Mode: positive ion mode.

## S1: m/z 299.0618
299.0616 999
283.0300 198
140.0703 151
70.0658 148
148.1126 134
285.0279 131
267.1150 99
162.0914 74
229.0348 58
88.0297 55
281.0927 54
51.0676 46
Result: No confident formula. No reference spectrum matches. Retention 2.6 min.

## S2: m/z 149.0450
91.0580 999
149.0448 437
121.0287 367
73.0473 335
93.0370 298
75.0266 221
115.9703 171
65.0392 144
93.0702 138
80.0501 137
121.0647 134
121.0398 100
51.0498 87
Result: Small ions: 80.0501 C5H6N+. No confident formula. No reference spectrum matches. Retention 2.6 min.

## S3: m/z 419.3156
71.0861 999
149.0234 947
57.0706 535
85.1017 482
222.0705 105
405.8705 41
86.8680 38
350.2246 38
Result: C26H43O4+; most likely C26H42O4 as [M+H]+. No structure assigned. Class: Benzene and substituted derivatives. Retention 2.6 min.
Peak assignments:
  149.0234: C8H5O3+
  85.1017: C6H13+
  71.0861: C5H11+
  57.0706: C4H9+
Structure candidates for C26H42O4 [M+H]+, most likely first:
  Diisononyl phthalate, CC(C)CCCCCCOC(=O)c1ccccc1C(=O)OCCCCCCC(C)C: 0.30
  Bis(3,5,5-trimethylhexyl) phthalate, CC(CCOC(=O)c1ccccc1C(=O)OCCC(C)CC(C)(C)C)CC(C)(C)C: 0.05
  bis(2,4-dimethylheptyl) benzene-1,2-dicarboxylate, CCCC(C)CC(C)COC(=O)c1ccccc1C(=O)OCC(C)CC(C)CCC: 0.03
  not listed: 0.62

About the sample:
The study covers: Botrytis cinerea, Bacillus subtilis
MS platform: Q Exactive HF
Method: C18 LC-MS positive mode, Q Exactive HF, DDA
Data set: Botrytis-Bacillus - Interaction
